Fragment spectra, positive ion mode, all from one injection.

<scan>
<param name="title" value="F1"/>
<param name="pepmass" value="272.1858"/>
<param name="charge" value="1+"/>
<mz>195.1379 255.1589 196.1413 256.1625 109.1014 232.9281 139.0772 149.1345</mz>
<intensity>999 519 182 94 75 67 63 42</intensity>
<annotation>"C12H19O2+ loss of C2H7NO2" "C14H23O4+ loss of NH3" "" "" "C8H13+" "" "" ""</annotation>
</scan>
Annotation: Ion C14H26NO4+, likely [M+NH4]+ of C14H22O4; structure open. This scan alone may not settle the call. Estimated probability 0.90. Observed at 4.2 min.

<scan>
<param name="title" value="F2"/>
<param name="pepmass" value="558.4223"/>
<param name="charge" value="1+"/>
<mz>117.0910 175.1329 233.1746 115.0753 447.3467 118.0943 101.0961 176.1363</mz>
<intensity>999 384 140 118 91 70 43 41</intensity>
<annotation>"C6H13O2+" "C9H19O3+" "C12H25O4+" "C6H11O2+" "" "" "C6H13O+" ""</annotation>
</scan>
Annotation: [M+NH4]+ of C27H56O10; best candidate, uncertain: PPG (9), CC(O)COC(C)COC(C)COC(C)COC(C)COC(C)COC(C)COC(C)COC(C)CO. Class: Organooxygen compounds. Estimated probability 0.67. Observed at 4.2 min.
Candidates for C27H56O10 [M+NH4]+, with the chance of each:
- 67% PPG (9), CC(O)COC(C)COC(C)COC(C)COC(C)COC(C)COC(C)COC(C)COC(C)CO
- 33% not listed

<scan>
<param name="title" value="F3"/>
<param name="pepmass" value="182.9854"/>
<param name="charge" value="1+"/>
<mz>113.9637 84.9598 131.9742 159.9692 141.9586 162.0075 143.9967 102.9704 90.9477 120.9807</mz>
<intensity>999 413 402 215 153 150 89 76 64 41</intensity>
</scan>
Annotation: Likely inorganic or metal-containing ion. Estimated probability 0.80. Observed at 4.1 min.

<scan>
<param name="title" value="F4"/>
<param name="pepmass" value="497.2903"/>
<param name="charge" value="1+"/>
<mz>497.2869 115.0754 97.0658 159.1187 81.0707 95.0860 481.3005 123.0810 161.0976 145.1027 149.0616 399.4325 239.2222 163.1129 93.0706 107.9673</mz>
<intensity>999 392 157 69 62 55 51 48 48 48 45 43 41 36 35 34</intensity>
<annotation>"precursor" "C6H11O2+" "C6H9O+" "" "C6H9+" "C7H11+" "" "C8H11O+" "" "" "" "" "" "" "C7H9+" ""</annotation>
</scan>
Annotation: Tentative composition C30H41O6+. Estimated probability 0.70. Observed at 4.1 min.
Candidates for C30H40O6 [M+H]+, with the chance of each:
- 13% C=C1CC(=O)CC2CC(OC(=O)C=CCC3C=CCC(CC(C)C1)O3)C(C=CC1CC(C)=CCO1)O2
- 87% not listed

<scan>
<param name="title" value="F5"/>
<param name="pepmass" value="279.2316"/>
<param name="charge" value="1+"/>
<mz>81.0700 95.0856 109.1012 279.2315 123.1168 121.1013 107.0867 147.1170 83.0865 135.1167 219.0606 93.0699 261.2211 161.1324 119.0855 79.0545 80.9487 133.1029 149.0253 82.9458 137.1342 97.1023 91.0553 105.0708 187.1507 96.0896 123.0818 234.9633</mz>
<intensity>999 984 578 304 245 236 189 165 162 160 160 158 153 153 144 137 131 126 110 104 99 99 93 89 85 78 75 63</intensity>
<annotation>"C6H9+" "C7H11+" "C8H13+" "precursor" "C9H15+" "C9H13+" "" "C11H15+" "C6H11+" "C10H15+" "" "C7H9+" "C18H29O+ loss of H2O" "C12H17+" "C9H11+" "C6H7+" "" "" "" "" "" "" "C7H7+" "C8H9+" "" "" "" ""</annotation>
</scan>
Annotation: Probably FA 18:3, C18H30O2, as [M+H]+. Estimated probability 0.81. Observed at 4.2 min.

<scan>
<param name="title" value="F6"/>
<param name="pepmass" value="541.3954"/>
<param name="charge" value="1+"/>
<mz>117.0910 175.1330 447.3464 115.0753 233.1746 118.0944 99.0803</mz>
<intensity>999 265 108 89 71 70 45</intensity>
<annotation>"C6H13O2+" "C9H19O3+" "" "C6H11O2+" "C12H25O4+" "" "C6H11O+"</annotation>
</scan>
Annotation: [M+H]+ of C27H56O10; best candidate, uncertain: PPG (9), CC(O)COC(C)COC(C)COC(C)COC(C)COC(C)COC(C)COC(C)COC(C)CO. Estimated probability 0.67. Observed at 4.1 min.
Candidates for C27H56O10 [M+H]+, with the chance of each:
- 67% PPG (9), CC(O)COC(C)COC(C)COC(C)COC(C)COC(C)COC(C)COC(C)COC(C)CO
- 33% not listed

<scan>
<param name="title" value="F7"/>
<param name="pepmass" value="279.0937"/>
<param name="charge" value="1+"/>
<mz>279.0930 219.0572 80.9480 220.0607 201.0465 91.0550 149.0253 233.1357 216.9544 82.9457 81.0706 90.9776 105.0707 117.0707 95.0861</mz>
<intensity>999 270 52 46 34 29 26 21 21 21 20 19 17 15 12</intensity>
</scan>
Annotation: Tentative composition C18H16OP+. Observed at 4.1 min.

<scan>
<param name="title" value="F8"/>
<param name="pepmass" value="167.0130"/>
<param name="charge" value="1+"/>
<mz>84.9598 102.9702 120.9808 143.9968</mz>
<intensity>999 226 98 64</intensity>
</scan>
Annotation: Likely calcium adduct ion: CaC5H7N2O2+. Estimated probability 0.89. Observed at 4.2 min.

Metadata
Organism: Zea mays
MS platform: Q-Exactive
Preparation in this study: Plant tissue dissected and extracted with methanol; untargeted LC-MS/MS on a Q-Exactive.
Treatment: untreated control
Material: corn plant tissue
Extract: methanol
Project: Corn-Bacillus Interaction V
Keywords: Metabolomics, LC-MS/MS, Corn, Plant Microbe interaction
